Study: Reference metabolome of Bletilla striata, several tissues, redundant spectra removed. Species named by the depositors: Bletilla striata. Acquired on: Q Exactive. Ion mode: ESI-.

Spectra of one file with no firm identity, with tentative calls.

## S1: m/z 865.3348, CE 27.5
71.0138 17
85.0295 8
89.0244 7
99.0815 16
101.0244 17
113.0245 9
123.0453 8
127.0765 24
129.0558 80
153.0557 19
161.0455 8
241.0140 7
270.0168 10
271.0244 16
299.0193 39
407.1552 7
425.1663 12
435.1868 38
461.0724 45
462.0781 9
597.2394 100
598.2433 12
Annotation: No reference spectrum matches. Formula: undetermined. By mass alone: 153.0557 C8H9O3-, 129.0558 C6H9O3-, 127.0765 C7H11O2-, 123.0453 C7H7O2-, 113.0245 C5H5O3-, 101.0244 C4H5O3-, 99.0815 C6H11O-, 89.0244 C3H5O3-, 85.0295 C4H5O2-, 71.0138 C3H3O2-.

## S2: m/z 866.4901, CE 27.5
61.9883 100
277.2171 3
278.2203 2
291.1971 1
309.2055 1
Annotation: Best ion formula, uncertain: C45H72NO15-. (p = 0.71)

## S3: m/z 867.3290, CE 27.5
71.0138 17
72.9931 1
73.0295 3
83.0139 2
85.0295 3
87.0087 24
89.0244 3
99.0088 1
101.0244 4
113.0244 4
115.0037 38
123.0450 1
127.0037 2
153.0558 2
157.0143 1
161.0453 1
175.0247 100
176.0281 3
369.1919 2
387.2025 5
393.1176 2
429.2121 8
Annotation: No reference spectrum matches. Formula: undetermined. By mass alone: 115.0037 C4H3O4-, 87.0087 C3H3O3-, 71.0138 C3H3O2-.

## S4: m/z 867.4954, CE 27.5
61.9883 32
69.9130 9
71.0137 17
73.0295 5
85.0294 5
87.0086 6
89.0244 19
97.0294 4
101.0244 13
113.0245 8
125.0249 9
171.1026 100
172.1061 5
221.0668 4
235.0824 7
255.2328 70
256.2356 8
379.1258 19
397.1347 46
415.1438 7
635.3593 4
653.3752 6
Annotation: Best ion formula, uncertain: C42H75O18-. (p = 0.81).
Fragment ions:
  379.1258 C15H23O11-
  255.2328 C16H31O2-
  235.0824 C9H15O7-
  171.1026 C9H15O3-
  125.0249 C6H5O3-
  113.0245 C5H5O3-
  101.0244 C4H5O3-
  97.0294 C5H5O2-
  89.0244 C3H5O3-
  87.0086 C3H3O3-
  85.0294 C4H5O2-
  73.0295 C3H5O2-
  71.0137 C3H3O2-

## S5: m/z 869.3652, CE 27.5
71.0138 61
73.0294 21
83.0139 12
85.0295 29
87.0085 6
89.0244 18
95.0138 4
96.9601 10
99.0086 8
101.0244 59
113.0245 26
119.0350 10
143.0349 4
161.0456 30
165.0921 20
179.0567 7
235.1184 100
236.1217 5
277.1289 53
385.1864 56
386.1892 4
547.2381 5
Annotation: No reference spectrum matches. Formula: undetermined. By mass alone: 113.0245 C5H5O3-, 101.0244 C4H5O3-, 99.0086 C4H3O3-, 89.0244 C3H5O3-, 85.0295 C4H5O2-, 83.0139 C4H3O2-, 73.0294 C3H5O2-, 71.0138 C3H3O2-. Possible markers: 113.0245 (hexuronic acid or hexose fragment), 89.0244 (lactate).

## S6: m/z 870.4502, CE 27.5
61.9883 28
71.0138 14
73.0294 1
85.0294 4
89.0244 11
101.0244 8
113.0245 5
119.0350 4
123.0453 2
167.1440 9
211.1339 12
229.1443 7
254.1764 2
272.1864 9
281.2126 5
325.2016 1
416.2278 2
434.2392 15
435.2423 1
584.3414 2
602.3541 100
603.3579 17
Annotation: Best ion formula, uncertain: C43H68NO17-. (p = 0.62).
Fragment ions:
  281.2126 C17H29O3-
  229.1443 C12H21O4-
  211.1339 C12H19O3-
  167.1440 C11H19O-
  113.0245 C5H5O3-
  101.0244 C4H5O3-
  89.0244 C3H5O3-
  71.0138 C3H3O2-

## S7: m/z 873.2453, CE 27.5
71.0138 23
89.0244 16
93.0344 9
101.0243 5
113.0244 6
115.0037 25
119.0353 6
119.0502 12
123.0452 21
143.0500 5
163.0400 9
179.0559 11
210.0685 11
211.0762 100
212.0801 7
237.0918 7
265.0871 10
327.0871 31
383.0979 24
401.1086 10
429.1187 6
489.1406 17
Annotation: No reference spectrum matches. Formula: undetermined. By mass alone: 123.0452 C7H7O2-, 119.0502 C8H7O-, 119.0353 C4H7O4-, 115.0037 C4H3O4-, 113.0244 C5H5O3-, 101.0243 C4H5O3-, 93.0344 C6H5O-, 89.0244 C3H5O3-, 71.0138 C3H3O2-. Possible markers: 89.0244 (lactate).

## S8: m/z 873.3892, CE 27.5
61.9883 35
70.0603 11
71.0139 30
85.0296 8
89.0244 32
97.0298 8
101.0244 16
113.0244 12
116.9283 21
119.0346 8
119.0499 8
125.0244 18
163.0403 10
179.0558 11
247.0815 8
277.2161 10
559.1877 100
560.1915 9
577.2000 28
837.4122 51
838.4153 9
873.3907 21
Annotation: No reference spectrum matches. Formula: undetermined. By mass alone: 125.0244 C6H5O3-, 113.0244 C5H5O3-, 101.0244 C4H5O3-, 97.0298 C5H5O2-, 89.0244 C3H5O3-, 85.0296 C4H5O2-, 71.0139 C3H3O2-. Possible markers: 89.0244 (lactate).

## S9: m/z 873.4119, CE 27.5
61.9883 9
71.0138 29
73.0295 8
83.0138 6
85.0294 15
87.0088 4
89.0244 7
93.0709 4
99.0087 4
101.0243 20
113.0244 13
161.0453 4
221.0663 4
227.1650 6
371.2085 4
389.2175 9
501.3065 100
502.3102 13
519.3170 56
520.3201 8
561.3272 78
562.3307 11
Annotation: Best ion formula, uncertain: C42H65O19-.

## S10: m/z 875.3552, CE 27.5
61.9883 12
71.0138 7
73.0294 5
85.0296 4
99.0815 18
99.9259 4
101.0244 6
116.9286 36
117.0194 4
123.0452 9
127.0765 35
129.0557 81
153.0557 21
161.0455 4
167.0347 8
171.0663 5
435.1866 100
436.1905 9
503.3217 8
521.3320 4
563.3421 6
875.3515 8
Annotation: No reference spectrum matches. Formula: undetermined. By mass alone: 153.0557 C8H9O3-, 129.0557 C6H9O3-, 127.0765 C7H11O2-, 123.0452 C7H7O2-, 101.0244 C4H5O3-, 99.0815 C6H11O-, 71.0138 C3H3O2-.

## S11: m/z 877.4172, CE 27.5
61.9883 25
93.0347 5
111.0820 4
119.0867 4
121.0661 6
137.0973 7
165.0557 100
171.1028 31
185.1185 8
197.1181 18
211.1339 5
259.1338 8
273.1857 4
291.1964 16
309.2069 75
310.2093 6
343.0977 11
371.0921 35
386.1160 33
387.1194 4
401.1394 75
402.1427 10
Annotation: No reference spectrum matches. Formula: undetermined. By mass alone: 171.1028 C9H15O3-, 137.0973 C9H13O-, 121.0661 C8H9O-.

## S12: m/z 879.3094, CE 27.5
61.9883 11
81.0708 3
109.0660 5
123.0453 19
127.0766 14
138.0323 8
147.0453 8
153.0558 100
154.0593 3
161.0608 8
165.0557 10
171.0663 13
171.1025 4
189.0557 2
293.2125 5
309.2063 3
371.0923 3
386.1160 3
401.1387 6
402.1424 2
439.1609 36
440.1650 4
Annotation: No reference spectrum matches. Formula: undetermined. By mass alone: 153.0558 C8H9O3-, 127.0766 C7H11O2-, 123.0453 C7H7O2-, 109.0660 C7H9O-.

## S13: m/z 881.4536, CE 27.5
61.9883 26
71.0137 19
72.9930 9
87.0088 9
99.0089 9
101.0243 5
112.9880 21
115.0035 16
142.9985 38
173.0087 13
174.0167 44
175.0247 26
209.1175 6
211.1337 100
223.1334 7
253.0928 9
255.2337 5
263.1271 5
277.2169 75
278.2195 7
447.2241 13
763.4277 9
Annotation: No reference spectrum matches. Formula: undetermined. By mass alone: 101.0243 C4H5O3-, 99.0089 C4H3O3-, 87.0088 C3H3O3-, 72.9930 C2HO3-, 71.0137 C3H3O2-.

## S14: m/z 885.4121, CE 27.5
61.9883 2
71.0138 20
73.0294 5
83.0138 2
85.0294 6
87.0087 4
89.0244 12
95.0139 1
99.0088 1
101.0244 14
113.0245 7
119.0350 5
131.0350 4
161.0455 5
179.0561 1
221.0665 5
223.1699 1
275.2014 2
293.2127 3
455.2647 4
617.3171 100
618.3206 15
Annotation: The ion is C43H65O19-.

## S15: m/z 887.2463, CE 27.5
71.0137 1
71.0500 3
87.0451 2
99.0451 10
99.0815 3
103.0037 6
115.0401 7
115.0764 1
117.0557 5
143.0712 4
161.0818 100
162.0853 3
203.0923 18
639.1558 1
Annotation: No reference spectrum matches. Formula: undetermined. By mass alone: 117.0557 C5H9O3-, 115.0401 C5H7O3-, 103.0037 C3H3O4-, 99.0451 C5H7O2-.

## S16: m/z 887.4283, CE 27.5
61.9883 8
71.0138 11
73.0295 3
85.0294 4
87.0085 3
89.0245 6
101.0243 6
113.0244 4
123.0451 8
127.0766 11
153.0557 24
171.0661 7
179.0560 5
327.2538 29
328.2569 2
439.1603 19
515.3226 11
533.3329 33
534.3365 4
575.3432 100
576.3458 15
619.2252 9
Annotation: The ion is C43H67O19-.

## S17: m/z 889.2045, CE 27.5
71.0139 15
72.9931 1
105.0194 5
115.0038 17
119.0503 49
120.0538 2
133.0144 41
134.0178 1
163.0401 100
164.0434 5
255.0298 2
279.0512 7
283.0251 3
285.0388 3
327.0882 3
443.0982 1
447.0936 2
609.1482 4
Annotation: C40H41O23-; most likely C40H42O23 as [M-H]-. No structure assigned. (p = 0.73).
Fragment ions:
  609.1482 C27H29O16-
  279.0512 C13H11O7-
  163.0401 C9H7O3-
  133.0144 C4H5O5-
  119.0503 C8H7O-
  115.0038 C4H3O4-
  105.0194 C3H5O4-
  71.0139 C3H3O2-

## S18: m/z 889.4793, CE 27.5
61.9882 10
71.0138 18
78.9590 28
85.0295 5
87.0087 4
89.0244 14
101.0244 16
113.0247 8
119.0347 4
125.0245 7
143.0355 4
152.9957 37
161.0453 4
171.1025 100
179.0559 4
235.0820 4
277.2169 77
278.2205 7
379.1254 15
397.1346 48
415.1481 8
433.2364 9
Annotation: Best ion formula, uncertain: C44H73O18-.

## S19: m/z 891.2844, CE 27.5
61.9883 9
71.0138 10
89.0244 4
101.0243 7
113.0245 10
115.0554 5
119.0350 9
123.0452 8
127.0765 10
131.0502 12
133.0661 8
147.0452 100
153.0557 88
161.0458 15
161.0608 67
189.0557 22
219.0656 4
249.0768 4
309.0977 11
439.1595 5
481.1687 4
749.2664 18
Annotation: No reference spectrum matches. Formula: undetermined. By mass alone: 153.0557 C8H9O3-, 131.0502 C9H7O-, 127.0765 C7H11O2-, 123.0452 C7H7O2-, 113.0245 C5H5O3-, 101.0243 C4H5O3-, 71.0138 C3H3O2-.

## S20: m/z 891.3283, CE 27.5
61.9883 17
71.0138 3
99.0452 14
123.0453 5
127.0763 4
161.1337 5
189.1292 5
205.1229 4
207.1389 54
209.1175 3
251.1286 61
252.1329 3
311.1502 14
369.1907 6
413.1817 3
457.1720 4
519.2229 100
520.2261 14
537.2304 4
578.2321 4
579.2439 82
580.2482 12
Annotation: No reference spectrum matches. Formula: undetermined. By mass alone: 123.0453 C7H7O2-, 99.0452 C5H7O2-.

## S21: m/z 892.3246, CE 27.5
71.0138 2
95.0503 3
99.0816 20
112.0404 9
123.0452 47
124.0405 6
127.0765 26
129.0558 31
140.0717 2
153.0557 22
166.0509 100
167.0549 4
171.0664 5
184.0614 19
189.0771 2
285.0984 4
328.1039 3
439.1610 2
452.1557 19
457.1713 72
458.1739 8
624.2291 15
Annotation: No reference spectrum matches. Formula: undetermined. By mass alone: 153.0557 C8H9O3-, 129.0558 C6H9O3-, 127.0765 C7H11O2-, 124.0405 C6H6NO2-, 123.0452 C7H7O2-, 112.0404 C5H6NO2-, 99.0816 C6H11O-.

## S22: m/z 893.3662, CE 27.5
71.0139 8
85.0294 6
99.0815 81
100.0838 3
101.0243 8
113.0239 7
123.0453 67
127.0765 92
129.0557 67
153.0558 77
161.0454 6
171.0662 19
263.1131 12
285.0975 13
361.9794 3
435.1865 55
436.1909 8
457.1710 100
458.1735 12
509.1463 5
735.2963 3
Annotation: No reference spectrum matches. Formula: undetermined. By mass alone: 153.0558 C8H9O3-, 129.0557 C6H9O3-, 127.0765 C7H11O2-, 123.0453 C7H7O2-, 101.0243 C4H5O3-, 99.0815 C6H11O-, 85.0294 C4H5O2-, 71.0139 C3H3O2-.
